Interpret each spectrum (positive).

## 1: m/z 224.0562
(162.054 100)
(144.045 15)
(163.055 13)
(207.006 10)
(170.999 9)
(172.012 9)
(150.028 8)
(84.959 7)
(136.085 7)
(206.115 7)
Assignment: Likely formula C10H9NO5 ([M+H]+, ion C10H10NO5+). This scan alone may not settle the call. Estimated probability 0.91. It comes off at 0.6 min.
Structure candidates for C10H9NO5 [M+H]+, most likely first: 0.32 2,3-dihydro-3,5-dihydroxy-2-oxo-3-indoleacetic acid, O=C(O)CC1(O)C(=O)Nc2ccc(O)cc21; 0.03 3-(2-carboxyethanimidoyl)-2-hydroxybenzoic acid, N=C(CC(=O)O)c1cccc(C(=O)O)c1O; 0.65 none of these
Peak formulas, by exact mass: 144.045 C9H6NO+ loss of CH4O4; 162.054 C9H8NO2+ loss of CH2O3

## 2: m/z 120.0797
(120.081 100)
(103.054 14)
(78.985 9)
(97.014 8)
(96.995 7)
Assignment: Tentative composition C8H10N+. It comes off at 0.6 min.

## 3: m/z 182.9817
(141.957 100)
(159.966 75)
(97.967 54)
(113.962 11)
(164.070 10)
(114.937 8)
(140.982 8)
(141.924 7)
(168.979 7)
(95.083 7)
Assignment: Likely inorganic or metal-containing ion. Estimated probability 0.80. It comes off at 1.2 min.

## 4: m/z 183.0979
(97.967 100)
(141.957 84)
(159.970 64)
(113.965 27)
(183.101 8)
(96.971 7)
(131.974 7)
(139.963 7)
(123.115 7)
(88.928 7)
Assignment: Likely inorganic or metal-containing ion. Estimated probability 0.80. It comes off at 1.4 min.

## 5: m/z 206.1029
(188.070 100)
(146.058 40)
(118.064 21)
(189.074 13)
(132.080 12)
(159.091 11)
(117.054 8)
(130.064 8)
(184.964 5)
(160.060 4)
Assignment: Small ions: 159.091 C10H11N2+, 132.080 C9H10N+, 117.054 C5H9O3+. Candidate ion formulas, none certain: C9H12N5O+, score 0.37. It comes off at 1.5 min.

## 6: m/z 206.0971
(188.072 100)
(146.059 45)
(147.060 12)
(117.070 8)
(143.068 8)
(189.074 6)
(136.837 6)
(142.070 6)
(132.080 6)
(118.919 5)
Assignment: Small ions: 132.080 C9H10N+. It comes off at 1.5 min.

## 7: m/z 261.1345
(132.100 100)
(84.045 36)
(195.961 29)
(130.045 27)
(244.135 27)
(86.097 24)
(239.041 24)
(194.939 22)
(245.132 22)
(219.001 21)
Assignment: Candidate ion formulas, none certain: C13H17N4O2+, score 0.55. The first would be C13H16N4O2 as [M+H]+. Assuming C13H17N4O2+: main product ions: 86.097 C5H12N+, 84.045 C4H6NO+. It comes off at 1.7 min.

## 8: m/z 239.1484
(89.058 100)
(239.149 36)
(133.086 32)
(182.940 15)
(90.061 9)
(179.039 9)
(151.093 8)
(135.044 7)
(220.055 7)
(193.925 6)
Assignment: Likely pentaethylene glycol, OCCOCCOCCOCCOCCO (C10H22O6, [M+H]+). Some main peaks are unassigned, so the spectrum may be mixed. It comes off at 1.7 min.

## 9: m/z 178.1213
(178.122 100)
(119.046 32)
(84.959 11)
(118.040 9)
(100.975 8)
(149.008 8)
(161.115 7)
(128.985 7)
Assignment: The ion is C11H16NO+. This scan alone may not settle the call. It comes off at 1.8 min.

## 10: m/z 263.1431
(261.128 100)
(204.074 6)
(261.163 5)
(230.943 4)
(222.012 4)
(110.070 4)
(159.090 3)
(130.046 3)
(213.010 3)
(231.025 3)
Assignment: Candidate ion formulas, none certain: C19H19O+, score 0.53. It comes off at 1.8 min.

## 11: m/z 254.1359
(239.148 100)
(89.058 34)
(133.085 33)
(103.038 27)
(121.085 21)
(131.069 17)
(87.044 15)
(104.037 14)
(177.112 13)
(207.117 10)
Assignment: Tentative composition C11H21NNaO4+. Another ion of the same compound would help confirm this. It comes off at 1.8 min.

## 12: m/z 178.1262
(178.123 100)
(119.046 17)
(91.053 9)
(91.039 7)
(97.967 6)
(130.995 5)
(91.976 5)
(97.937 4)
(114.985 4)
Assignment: No confident match or formula. It comes off at 1.9 min.

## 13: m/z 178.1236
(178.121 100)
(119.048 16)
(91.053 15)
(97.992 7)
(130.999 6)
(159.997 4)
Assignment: Tentative composition C11H16NO+. Estimated probability 0.72. It comes off at 1.9 min.
Peak formulas, by exact mass: 91.053 C7H7+ loss of C4H9NO; 119.048 C8H7O+ loss of C3H9N; 178.121 C11H16NO+ (precursor)

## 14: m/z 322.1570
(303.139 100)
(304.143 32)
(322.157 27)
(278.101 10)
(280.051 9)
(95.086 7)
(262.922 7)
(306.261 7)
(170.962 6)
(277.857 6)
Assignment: Tentative composition C19H20N3O2+. This scan alone may not settle the call. It comes off at 2.0 min.

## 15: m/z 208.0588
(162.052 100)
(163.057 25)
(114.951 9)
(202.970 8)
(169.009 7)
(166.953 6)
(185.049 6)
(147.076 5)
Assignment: Tentative composition C10H10NO4+. This scan alone may not settle the call. It comes off at 2.1 min.

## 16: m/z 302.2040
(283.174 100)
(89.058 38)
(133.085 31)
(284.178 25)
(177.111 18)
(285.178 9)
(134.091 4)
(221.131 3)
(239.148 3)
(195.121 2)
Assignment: Reads as magnesium adduct ion (MgC16H31O2Na+). Estimated probability 0.53. It comes off at 2.1 min.

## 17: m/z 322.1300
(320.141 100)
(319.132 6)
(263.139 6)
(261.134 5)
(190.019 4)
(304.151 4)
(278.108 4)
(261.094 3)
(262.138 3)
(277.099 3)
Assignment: Tentative composition C17H16N5O2+. This scan alone may not settle the call. It comes off at 2.1 min.

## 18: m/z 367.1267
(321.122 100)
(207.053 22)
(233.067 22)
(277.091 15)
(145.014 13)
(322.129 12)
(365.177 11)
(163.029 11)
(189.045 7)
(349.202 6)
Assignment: Tentative composition C20H19N2O5+. This scan alone may not settle the call. Estimated probability 0.84. It comes off at 2.2 min.
Peak formulas, by exact mass: 145.014 C5H5O5+; 207.053 C10H9NO4+•; 233.067 C12H11NO4+•; 321.122 C19H17N2O3+ loss of CH2O2; 322.129 C19H18N2O3+•

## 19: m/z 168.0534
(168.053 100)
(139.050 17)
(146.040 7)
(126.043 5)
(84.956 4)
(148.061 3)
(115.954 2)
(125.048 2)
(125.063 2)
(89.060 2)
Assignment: Mass differences fit C2H2O to 126.043, HNCO to 125.048. Small ions: 139.050 C6H7N2O2+, 89.060 C4H9O2+. It comes off at 2.2 min.

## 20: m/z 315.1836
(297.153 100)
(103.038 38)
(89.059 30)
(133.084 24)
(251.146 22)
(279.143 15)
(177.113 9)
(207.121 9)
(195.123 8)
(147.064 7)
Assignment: Reads as magnesium adduct ion (MgC15H31O3S+). Estimated probability 0.50. It comes off at 2.2 min.

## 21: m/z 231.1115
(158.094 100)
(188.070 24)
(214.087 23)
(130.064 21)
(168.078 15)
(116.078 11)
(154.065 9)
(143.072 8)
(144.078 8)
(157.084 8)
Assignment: No annotation. It comes off at 2.2 min.

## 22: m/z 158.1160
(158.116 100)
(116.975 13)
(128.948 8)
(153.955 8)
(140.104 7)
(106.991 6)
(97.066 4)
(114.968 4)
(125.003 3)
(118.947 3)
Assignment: Mass differences fit H2O to 140.104. It comes off at 2.2 min.

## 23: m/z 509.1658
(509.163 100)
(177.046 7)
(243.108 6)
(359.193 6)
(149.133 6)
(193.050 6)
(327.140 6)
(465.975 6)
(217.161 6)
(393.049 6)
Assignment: Tentative composition C22H30NaO12+. This scan alone may not settle the call. It comes off at 2.3 min.

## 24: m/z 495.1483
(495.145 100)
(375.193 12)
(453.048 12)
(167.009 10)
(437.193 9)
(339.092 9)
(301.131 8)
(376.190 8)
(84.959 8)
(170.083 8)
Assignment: Tentative composition C19H28KN4O9+. Another ion of the same compound would help confirm this. It comes off at 2.3 min.

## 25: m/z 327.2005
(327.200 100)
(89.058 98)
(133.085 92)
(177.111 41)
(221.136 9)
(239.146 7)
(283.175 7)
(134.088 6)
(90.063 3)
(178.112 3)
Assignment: The ion is C14H31O8+. Likely class: Organooxygen compounds. This scan alone may not settle the call. Estimated probability 0.98. It comes off at 2.3 min.
Peak formulas, by exact mass: 133.085 C6H13O3+; 177.111 C8H17O4+; 283.175 C12H27O7+ loss of C2H4O; 327.200 C14H31O8+ (precursor)

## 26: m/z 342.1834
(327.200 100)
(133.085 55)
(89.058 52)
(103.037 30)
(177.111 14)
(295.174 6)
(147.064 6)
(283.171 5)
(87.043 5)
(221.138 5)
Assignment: Reads as magnesium adduct ion (MgC18H28N3S+). Estimated probability 0.64. It comes off at 2.4 min.

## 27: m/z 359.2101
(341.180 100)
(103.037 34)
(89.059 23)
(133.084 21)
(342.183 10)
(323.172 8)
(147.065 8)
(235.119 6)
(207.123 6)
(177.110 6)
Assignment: Reads as magnesium adduct ion (MgC17H35O4S+). Estimated probability 0.81. It comes off at 2.4 min.

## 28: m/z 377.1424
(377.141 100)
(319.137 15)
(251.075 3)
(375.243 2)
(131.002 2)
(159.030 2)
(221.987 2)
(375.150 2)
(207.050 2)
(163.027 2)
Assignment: Tentative composition C14H26NaO10+. This scan alone may not settle the call. Estimated probability 0.82. It comes off at 2.4 min.
Peak formulas, by exact mass: 207.050 C7H11O7+; 251.075 C9H15O8+; 377.141 C14H26NaO10+ (precursor)

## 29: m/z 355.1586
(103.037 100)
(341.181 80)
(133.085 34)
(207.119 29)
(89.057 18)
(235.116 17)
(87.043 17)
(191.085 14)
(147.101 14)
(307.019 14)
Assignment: Tentative composition C14H27O10+. Some main peaks are unassigned, so the spectrum may be mixed. It comes off at 2.4 min.

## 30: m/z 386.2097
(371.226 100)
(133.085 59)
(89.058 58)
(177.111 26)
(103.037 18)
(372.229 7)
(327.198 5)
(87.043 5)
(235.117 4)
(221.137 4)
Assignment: Reads as magnesium adduct ion (MgC13H34N2O9+). Estimated probability 0.74. It comes off at 2.5 min.

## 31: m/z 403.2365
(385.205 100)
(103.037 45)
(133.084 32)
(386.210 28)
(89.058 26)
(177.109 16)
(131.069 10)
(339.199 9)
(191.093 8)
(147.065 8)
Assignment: Reads as magnesium adduct ion (MgC14H36N4O6Na+). Estimated probability 0.73. It comes off at 2.5 min.

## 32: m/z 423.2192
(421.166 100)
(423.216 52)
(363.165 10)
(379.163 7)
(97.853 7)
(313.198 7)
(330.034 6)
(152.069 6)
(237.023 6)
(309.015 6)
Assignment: Tentative composition C26H32ClN2O+. This scan alone may not settle the call. Some main peaks are unassigned, so the spectrum may be mixed. It comes off at 2.6 min.

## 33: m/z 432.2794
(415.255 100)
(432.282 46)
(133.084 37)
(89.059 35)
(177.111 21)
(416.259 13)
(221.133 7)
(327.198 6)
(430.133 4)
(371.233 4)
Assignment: [M+NH4]+ of C18H38O10; best candidate, uncertain: Nonaethylene glycol, OCCOCCOCCOCCOCCOCCOCCOCCOCCO. Another ion of the same compound would help confirm this. Estimated probability 0.55. It comes off at 2.6 min.
Peak formulas, by exact mass: 89.059 C4H9O2+; 177.111 C8H17O4+; 221.133 C17H17+; 415.255 C18H39O10+ loss of NH3; 432.282 C18H42NO10+ (precursor)

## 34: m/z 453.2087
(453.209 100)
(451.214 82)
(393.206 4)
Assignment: The ion is C18H38KO10+. Another ion of the same compound would help confirm this. It comes off at 2.6 min.

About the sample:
Sample origin: Homo sapiens
MS platform: maXis
Study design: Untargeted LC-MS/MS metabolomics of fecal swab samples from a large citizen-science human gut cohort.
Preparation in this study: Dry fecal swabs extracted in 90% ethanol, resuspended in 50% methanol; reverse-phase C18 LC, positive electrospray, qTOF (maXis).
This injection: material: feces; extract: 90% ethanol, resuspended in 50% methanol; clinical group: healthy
Data set: AmericanGut3K dataset
Accession: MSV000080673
